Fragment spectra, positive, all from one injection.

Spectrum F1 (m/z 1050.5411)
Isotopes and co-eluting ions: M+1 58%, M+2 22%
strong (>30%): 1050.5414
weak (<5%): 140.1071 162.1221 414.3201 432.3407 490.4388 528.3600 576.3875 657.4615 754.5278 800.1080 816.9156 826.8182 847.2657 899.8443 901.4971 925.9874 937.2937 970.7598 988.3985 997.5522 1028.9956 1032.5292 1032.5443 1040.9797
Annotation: Tentative composition C50H84NO22+. A better scan would help confirm this. Retention 4.6 min. Energy setting: 10.

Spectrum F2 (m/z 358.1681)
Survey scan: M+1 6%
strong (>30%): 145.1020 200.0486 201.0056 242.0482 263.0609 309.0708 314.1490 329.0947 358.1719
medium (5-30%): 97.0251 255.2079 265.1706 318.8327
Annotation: Likely multiply charged ion. This ion alone may not settle the call. Estimated probability 0.90. Retention 5.0 min. Energy setting: 10.

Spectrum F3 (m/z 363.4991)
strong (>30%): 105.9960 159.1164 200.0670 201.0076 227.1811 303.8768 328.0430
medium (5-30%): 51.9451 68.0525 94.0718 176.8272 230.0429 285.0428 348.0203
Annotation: Likely multiply charged ion. This ion alone may not settle the call. Estimated probability 0.90. The spectrum may be mixed. Retention 4.6 min. Energy setting: 10.

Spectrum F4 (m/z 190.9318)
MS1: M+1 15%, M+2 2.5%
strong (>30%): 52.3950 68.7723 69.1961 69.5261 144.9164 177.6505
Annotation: Likely inorganic or metal-containing ion. A better scan would help confirm this. Estimated probability 0.77. Retention 3.8 min. Energy setting: 10.

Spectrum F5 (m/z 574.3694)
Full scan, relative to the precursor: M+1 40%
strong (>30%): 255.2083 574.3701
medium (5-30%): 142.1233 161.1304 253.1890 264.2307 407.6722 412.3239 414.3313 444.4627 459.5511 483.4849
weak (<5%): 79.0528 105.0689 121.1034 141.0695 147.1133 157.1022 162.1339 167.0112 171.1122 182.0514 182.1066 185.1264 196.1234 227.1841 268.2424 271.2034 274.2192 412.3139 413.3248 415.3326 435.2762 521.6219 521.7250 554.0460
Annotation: Tentative composition C33H52NO7+. Retention 4.6 min. Energy setting: 10.

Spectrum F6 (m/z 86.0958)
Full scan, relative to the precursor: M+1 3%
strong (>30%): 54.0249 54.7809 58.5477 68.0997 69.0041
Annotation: Tentative composition C5H12N+. Possibly formed in the source. Much of the strong signal is not assigned to this ion. Retention 4.1 min. Energy setting: 10.

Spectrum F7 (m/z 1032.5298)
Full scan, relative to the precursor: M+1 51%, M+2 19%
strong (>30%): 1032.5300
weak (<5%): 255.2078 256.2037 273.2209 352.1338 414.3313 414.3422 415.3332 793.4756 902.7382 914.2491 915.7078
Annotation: Tentatively Dehydrotomatine, CC1CCC2(NC1)OC1CC3C4CC=C5CC(OC6OC(CO)C(OC7OC(CO)C(O)C(OC8OCC(O)C(O)C8O)C7OC7OC(CO)C(O)C(O)C7O)C(O)C6O)CCC5(C)C4CCC3(C)C1C2C or a related isomer (C50H81NO21, [M+H]+). Estimated probability 0.55. Retention 4.7 min. Energy setting: 10.
Fragment ions: 256.2037 C18H26N+; 273.2209 C19H29O+; 352.1338 C24H18NO2+; 1032.5300 precursor
Possible structures for C50H81NO21 [M+H]+ (probability): Dehydrotomatine, CC1CCC2(NC1)OC1CC3C4CC=C5CC(OC6OC(CO)C(OC7OC(CO)C(O)C(OC8OCC(O)C(O)C8O)C7OC7OC(CO)C(O)C(O)C7O)C(O)C6O)CCC5(C)C4CCC3(C)C1C2C: 0.23; CC1CCC2(C)C(=NC1)OC1CC3C4CCC5CC(OC6OC(CO)C(OC7OC(CO)C(O)C(OC8OCC(O)C(O)C8O)C7OC7OC(CO)C(O)C(O)C7O)C(O)C6O)CCC5(C)C4CCC3(C)C12: 0.15; CC1CCC2=[N+](C1)C1([O-])CC3C4CCC5CC(OC6OC(CO)C(OC7OC(CO)C(O)C(OC8OCC(O)C(O)C8O)C7OC7OC(CO)C(O)C(O)C7O)C(O)C6O)CCC5(C)C4CCC3(C)C1C2C: 0.08; something else: 0.54

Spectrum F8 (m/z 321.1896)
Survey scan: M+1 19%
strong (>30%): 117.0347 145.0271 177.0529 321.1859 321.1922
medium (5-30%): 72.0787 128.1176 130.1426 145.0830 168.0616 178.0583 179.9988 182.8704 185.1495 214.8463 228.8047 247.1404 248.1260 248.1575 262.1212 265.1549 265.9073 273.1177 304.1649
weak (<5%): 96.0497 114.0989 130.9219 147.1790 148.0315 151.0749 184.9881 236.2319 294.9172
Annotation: Tentative composition C16H25N4O3+. A better scan would help confirm this. Estimated probability 0.73. Retention 3.7 min. Energy setting: 10.
Fragment ions: 128.1176 C6H14N3+; 145.0271 C9H5O2+; 151.0749 C9H11O2+; 265.1549 C14H21N2O3+ loss of C2H4N2; 304.1649 C16H22N3O3+ loss of NH3; 321.1922 precursor
Possible structures for C16H24N4O3 [M+H]+ (probability): COc1cc(C=CC(=O)NCCCCCNC(=N)N)ccc1O (in silico): 0.13; something else: 0.87

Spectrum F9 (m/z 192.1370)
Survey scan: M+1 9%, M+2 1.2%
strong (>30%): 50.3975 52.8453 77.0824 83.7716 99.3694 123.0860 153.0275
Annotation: Tentative composition C12H18NO+. A better scan would help confirm this. Much of the strong signal is not assigned to this ion. Retention 6.7 min. Energy setting: 10.

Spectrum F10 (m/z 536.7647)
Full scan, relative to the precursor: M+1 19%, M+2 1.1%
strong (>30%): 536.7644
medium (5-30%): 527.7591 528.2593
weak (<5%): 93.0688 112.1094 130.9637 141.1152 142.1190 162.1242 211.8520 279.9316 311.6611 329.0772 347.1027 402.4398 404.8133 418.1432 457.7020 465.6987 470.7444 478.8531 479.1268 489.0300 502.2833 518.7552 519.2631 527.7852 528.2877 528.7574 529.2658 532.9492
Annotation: Likely multiply charged ion. This ion alone may not settle the call. Estimated probability 0.90. Retention 4.6 min. Energy setting: 10.

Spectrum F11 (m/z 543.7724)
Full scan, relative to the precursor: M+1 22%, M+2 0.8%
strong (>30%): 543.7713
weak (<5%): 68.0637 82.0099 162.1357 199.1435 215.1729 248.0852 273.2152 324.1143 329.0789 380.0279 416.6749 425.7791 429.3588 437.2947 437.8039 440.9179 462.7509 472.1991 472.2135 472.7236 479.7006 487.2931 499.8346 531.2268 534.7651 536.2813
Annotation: Likely multiply charged ion. This ion alone may not settle the call. Estimated probability 0.90. Retention 4.9 min. Energy setting: 10.

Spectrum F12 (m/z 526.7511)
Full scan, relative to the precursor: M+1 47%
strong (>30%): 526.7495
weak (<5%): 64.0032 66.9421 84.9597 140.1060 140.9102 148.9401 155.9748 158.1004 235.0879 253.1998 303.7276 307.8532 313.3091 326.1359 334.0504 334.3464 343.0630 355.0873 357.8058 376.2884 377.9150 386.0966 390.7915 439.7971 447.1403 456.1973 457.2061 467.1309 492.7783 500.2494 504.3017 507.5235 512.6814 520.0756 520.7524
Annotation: Likely multiply charged ion. This ion alone may not settle the call. Estimated probability 0.90. Retention 4.6 min. Energy setting: 10.

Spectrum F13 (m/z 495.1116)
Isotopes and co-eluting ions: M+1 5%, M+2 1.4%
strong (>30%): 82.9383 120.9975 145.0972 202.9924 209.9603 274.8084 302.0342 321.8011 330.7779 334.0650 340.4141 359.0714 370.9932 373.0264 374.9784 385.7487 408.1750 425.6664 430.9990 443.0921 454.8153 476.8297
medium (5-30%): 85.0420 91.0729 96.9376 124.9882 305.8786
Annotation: Likely multiply charged ion. This ion alone may not settle the call. Estimated probability 0.90. Retention 4.2 min. Energy setting: 10.

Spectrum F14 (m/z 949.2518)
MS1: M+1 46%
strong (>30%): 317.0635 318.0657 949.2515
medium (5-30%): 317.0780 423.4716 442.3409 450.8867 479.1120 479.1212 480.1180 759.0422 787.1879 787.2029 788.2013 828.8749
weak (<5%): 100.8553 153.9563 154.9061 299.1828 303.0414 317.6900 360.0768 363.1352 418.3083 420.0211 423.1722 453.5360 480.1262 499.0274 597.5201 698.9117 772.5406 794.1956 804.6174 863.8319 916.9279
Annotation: Tentatively COc1cc(-c2[o+]c3cc(O)cc(OC4OC(CO)C(O)C(O)C4O)c3cc2OC2OC(COC3OC(C)C(OC(=O)C=Cc4ccc(O)c(O)c4)C(O)C3O)C(O)C(O)C2O)cc(O)c1O or a related isomer (C43H49O24, [M]+). Estimated probability 0.51. Retention 4.0 min. Energy setting: 10.
Fragment ions: 299.1828 C16H27O5+; 317.0635 C16H13O7+; 317.0780 C20H13O4+; 479.1120 C29H19O7+; 479.1212 C15H27O17+; 480.1180 C29H20O7+•; 787.2029 C37H39O19+; 788.2013 C33H40O22+•; 949.2515 precursor
Possible structures for C43H49O24 [M]+ (probability): COc1cc(-c2[o+]c3cc(O)cc(OC4OC(CO)C(O)C(O)C4O)c3cc2OC2OC(COC3OC(C)C(OC(=O)C=Cc4ccc(O)c(O)c4)C(O)C3O)C(O)C(O)C2O)cc(O)c1O: 0.15; COc1cc(-c2[o+]c3cc(O)cc(OC4OC(CO)C(O)C(O)C4O)c3cc2OC2OC(COC3OC(C)C(O)C(O)C3O)C(O)C(OC(=O)C=Cc3ccc(O)c(O)c3)C2O)cc(O)c1O: 0.03; something else: 0.82

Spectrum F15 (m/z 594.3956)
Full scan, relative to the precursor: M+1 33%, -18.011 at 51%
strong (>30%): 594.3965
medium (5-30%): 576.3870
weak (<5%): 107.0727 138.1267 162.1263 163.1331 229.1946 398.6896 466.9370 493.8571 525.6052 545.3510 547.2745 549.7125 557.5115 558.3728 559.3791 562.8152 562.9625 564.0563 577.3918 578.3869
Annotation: Tentative composition C33H56NO8+. Estimated probability 0.64. Retention 4.6 min. Energy setting: 10.
Fragment ions: 138.1267 C9H16N+; 162.1263 C11H16N+; 163.1331 C8H19O3+; 229.1946 C17H25+; 576.3870 C33H54NO7+ loss of H2O; 594.3965 precursor

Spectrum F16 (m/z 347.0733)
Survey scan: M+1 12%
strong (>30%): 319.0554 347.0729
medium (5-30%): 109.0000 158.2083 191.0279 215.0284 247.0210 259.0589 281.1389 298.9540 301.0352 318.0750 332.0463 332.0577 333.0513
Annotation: The ion is C17H15O8+. A better scan would help confirm this. Retention 5.7 min. Energy setting: 10.

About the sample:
Instrument: Waters SYNAPT G2-S
